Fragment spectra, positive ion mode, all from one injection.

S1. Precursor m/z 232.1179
69.0701	5	C5H9+
72.0810	9	C4H10N+
74.0602	16	C3H8NO+
84.9597	8
86.0964	100	C5H12N+
87.0554	4
118.0862	4
127.0866	8
129.1022	6
152.0706	13	C8H10NO2+ loss of C2H8O3
173.0921	6
186.1129	4
188.0371	7
198.0762	15	C9H12NO4+ loss of CH6O
204.0319	4
208.9548	4
216.0539	5
Interpretation: Ion C10H18NO5+, likely [M+H]+ of C10H17NO5; structure open. Estimated probability 0.84. Retention 0.3 min.

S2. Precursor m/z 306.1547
60.0448	16	C2H6NO+
60.0812	15	C3H10N+
76.0217	14
80.9480	8
84.0445	9	C4H6NO+
85.0284	100	C4H5O2+
112.0505	7
112.8956	8
127.0390	7	C6H7O3+
130.0500	12	C5H8NO3+
145.0494	36	C6H9O4+
159.0763	12
162.0219	11
165.0547	7	C9H9O3+
174.0388	22	C6H8NO5+
175.0018	14
175.1189	7
177.0871	15
179.0483	13
182.0815	11
229.0705	10	C10H13O6+ loss of C3H11NO
306.1542	76	C13H24NO7+ precursor
Interpretation: A weak lead: CAR 6:1;O3, C13H23NO7, [M+H]+. Estimated probability 0.56. Retention 0.3 min.

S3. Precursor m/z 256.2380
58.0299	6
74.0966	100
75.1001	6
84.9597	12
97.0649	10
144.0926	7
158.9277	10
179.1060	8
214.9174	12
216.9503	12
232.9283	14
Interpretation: By mass alone: 97.0649 C6H9O+, 74.0966 C4H12N+. Retention 3.2 min.

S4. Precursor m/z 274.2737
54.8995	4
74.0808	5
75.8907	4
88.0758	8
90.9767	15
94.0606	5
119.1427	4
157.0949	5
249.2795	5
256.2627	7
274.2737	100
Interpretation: Ion formula C16H36NO2+; adduct and structure open. Retention 5.9 min.

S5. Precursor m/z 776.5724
77.9151	5
80.1004	5
87.0442	7	C4H7O2+
89.0014	5
89.0597	100	C4H9O2+
90.9765	7
90.9919	5
133.0860	50	C6H13O3+
177.1122	13	C8H17O4+
188.9566	5
297.9332	6
474.2671	5
591.3885	7
Interpretation: Best ion formula, uncertain: C38H82NO14+. Estimated probability 0.50. Retention 5.8 min.
Candidates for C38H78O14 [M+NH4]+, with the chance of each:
CCCCCCCCCCCCOCCOCCOCCOCCOCCOCCOCCOCCOCCOCCOCCOCCOCCO (42%)
none of these (58%)

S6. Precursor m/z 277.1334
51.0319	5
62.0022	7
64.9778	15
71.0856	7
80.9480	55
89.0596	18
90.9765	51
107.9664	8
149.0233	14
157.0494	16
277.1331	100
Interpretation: By mass alone: 71.0856 C5H11+. Retention 5.1 min.

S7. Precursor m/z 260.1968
72.0810	22	C4H10N+
84.0808	100	C5H10N+
85.0841	6
86.0964	19	C5H12N+
129.1023	21	C6H13N2O+
130.0860	3
136.0759	4	C8H10NO+
143.1179	28	C7H15N2O+
147.0764	5	C5H11N2O3+
147.1128	13	C6H15N2O2+
161.0918	7	C6H13N2O3+ loss of C6H13N
171.1126	13	C8H15N2O2+ loss of C4H11NO
216.0327	3
243.1701	14	C12H23N2O3+ loss of NH3
260.1965	31	C12H26N3O3+ precursor
Interpretation: Ion C12H26N3O3+, likely [M+H]+ of C12H25N3O3; structure open. This scan alone may not settle the call. Estimated probability 0.80. Retention 0.4 min.

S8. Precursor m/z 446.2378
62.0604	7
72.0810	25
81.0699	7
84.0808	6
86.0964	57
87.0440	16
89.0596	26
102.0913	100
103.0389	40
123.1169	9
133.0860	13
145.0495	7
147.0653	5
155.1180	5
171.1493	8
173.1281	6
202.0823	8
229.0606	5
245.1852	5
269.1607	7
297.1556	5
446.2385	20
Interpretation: By mass alone: 173.1281 C8H17N2O2+, 171.1493 C9H19N2O+, 155.1180 C8H15N2O+, 147.0653 C6H11O4+, 145.0495 C6H9O4+, 133.0860 C6H13O3+, 123.1169 C9H15+, 103.0389 C4H7O3+, 102.0913 C5H12NO+, 89.0596 C4H9O2+, 87.0440 C4H7O2+, 86.0964 C5H12N+, 84.0808 C5H10N+, 81.0699 C6H9+, 72.0810 C4H10N+, 62.0604 C2H8NO+. Commonly read as 89.0596 (polyethylene glycol unit), though other structures fit. Retention 2.5 min.

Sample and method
Sample origin: Mus sp.
MS platform: Q Exactive
Preparation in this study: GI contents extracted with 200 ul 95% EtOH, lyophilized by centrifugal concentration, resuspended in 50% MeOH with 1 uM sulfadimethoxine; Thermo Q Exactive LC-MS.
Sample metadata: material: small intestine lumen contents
Title: Mice GI lumen contents
